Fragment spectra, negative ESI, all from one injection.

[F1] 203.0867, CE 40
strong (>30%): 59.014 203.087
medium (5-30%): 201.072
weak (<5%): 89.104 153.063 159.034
The ion is C16H11-. May be an in-source fragment. The spectrum may be mixed. It comes off at 46 s.

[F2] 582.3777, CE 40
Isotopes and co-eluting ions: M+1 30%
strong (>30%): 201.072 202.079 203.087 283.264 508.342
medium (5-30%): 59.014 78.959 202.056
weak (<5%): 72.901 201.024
Probably LPC 18:0, C26H54NO7P, as [M+CH3COO]-. Confidence 0.78. It comes off at 47 s.
Annotated peaks: 59.014 C2H3O2- | 78.959 O3P- | 283.264 C18H35O2- | 508.342 C25H51NO7P-

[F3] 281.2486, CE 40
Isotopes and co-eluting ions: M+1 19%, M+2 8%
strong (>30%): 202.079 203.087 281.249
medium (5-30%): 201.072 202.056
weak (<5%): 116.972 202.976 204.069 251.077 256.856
The ion is C18H33O2-. May be an in-source fragment. Some main peaks are unassigned, so the spectrum may be mixed. It comes off at 47 s.

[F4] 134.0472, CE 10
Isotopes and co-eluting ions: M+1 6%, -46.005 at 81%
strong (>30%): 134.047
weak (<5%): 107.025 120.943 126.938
The ion is C5H4N5-. A better scan would help confirm this. It comes off at 48 s.

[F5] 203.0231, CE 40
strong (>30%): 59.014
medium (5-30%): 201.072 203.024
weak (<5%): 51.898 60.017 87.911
Small ions: 59.014 C2H3O2-. Formula candidates: C4H11O7S- (score 0.26, explains 48%). The spectrum may be mixed. It comes off at 48 s.

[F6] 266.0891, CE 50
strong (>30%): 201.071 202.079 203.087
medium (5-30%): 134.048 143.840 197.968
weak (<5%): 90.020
Best ion formula, uncertain: C10H12N5O4-. Some main peaks are unassigned, so the spectrum may be mixed. It comes off at 50 s.

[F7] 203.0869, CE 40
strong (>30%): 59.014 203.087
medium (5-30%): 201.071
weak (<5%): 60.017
The ion is C16H11-. May be an in-source fragment. The spectrum may be mixed. It comes off at 51 s.

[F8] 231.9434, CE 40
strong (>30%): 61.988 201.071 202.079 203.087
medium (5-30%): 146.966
Reads as salt cluster ion (N3O9Na2-). A better scan would help confirm this. Confidence 0.95. It comes off at 51 s.

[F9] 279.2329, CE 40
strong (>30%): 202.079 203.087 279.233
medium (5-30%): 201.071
Best ion formula, uncertain: C18H31O2-. Some main peaks are unassigned, so the spectrum may be mixed. It comes off at 51 s.

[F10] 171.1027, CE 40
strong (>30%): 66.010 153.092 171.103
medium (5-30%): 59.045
C9H15O3-; most likely C9H16O3 as [M-H]-. No structure assigned. It comes off at 52 s.

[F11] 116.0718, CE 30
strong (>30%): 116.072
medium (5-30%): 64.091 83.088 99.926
Best ion formula, uncertain: C5H10NO2-. It comes off at 53 s.

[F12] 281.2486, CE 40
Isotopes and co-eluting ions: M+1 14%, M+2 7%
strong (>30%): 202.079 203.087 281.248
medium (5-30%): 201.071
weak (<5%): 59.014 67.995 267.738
The ion is C18H33O2-. Some main peaks are unassigned, so the spectrum may be mixed. It comes off at 53 s.

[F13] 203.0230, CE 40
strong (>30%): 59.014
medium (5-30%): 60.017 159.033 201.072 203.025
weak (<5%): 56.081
Small ions: 59.014 C2H3O2-. Formula candidates: C4H11O7S- (score 0.11, explains 46%). The spectrum may be mixed. It comes off at 54 s.

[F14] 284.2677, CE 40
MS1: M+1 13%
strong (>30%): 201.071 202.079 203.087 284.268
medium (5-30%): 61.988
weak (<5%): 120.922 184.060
The ion is C18H35O2-. The selected precursor is its M+1 isotope peak. It comes off at 54 s.

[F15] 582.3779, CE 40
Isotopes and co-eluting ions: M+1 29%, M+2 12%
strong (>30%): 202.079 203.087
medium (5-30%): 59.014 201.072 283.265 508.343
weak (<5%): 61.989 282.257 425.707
C28H57NO9P-; most likely C26H54NO7P as [M+CH3COO]-. No structure assigned. Class: Glycerophospholipids. Confidence 0.90. It comes off at 55 s.
Annotated peaks: 59.014 C2H3O2- | 283.265 C18H35O2-

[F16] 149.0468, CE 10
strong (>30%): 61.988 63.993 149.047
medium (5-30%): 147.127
Best ion formula, uncertain: C6H5N4O-. Some main peaks are unassigned, so the spectrum may be mixed. The spectrum may be mixed. It comes off at 56 s.

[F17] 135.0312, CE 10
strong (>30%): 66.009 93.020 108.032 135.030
The ion is C5H3N4O-. Confidence 1.00. The spectrum may be mixed. It comes off at 56 s.

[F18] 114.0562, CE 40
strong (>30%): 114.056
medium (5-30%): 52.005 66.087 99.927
Best ion formula, uncertain: C5H8NO2-. It comes off at 58 s.

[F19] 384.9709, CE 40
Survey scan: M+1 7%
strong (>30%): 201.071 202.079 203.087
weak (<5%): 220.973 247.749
Formula candidates: C16H11Cl2O5S- (score 0.17, explains 86%). It comes off at 58 s.

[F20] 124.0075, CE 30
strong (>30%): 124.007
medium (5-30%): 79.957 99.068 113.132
Best ion formula, uncertain: C2H6NO3S-. The spectrum may be mixed. It comes off at 58 s.

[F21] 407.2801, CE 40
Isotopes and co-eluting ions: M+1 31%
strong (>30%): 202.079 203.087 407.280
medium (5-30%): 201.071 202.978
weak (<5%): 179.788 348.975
The ion is C24H39O5-. It comes off at 58 s.

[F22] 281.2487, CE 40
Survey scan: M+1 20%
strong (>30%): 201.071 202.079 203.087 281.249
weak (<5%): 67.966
The ion is C18H33O2-. Some main peaks are unassigned, so the spectrum may be mixed. It comes off at 59 s.

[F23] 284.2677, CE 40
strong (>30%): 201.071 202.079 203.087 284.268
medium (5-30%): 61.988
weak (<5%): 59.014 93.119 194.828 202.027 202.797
The ion is C18H35O2-. The selected precursor is its M+1 isotope peak. It comes off at 61 s.

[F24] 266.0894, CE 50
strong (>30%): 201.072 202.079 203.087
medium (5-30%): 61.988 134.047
Best ion formula, uncertain: C10H12N5O4-. Some main peaks are unassigned, so the spectrum may be mixed. It comes off at 61 s.

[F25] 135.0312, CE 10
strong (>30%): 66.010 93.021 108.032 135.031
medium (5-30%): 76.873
The ion is C5H3N4O-. Confidence 1.00. The spectrum may be mixed. It comes off at 61 s.

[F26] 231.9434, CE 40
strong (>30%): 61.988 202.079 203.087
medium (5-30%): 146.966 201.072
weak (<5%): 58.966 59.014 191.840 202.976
Reads as salt cluster ion (N3O9Na2-). A better scan would help confirm this. Confidence 0.95. It comes off at 62 s.

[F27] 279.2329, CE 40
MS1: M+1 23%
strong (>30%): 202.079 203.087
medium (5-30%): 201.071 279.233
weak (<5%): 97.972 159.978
Best ion formula, uncertain: C18H31O2-. Some main peaks are unassigned, so the spectrum may be mixed. It comes off at 63 s.

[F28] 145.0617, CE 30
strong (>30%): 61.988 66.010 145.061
The ion is C5H9N2O3-. The spectrum may be mixed. It comes off at 63 s.

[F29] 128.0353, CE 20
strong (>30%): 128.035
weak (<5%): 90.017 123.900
Best ion formula, uncertain: C5H6NO3-. A better scan would help confirm this. It comes off at 65 s.

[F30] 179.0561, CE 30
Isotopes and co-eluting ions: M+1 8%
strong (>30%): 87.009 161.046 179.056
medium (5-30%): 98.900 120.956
C6H11O6-; most likely C6H12O6 as [M-H]-. No structure assigned. Confidence 0.84. It comes off at 65 s.
Structure candidates for C6H12O6 [M-H]-, most likely first: myo-Inositol, OC1C(O)C(O)C(O)C(O)C1O 43% | not listed 57%
Annotated peaks: 87.009 C3H3O3- | 161.046 C6H9O5- | 179.056 C6H11O6- (precursor)

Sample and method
Acquired on: Thermo Orbitrap Exploris 120
Run type: pooled QC
Method: QC scan range m/z 70-1050
Sample metadata: material: Colon; chromatography: HILIC; Atlantis Premier BEH Z-HILIC Column (2.1 × 100 mm, 1.7 μm)
Title: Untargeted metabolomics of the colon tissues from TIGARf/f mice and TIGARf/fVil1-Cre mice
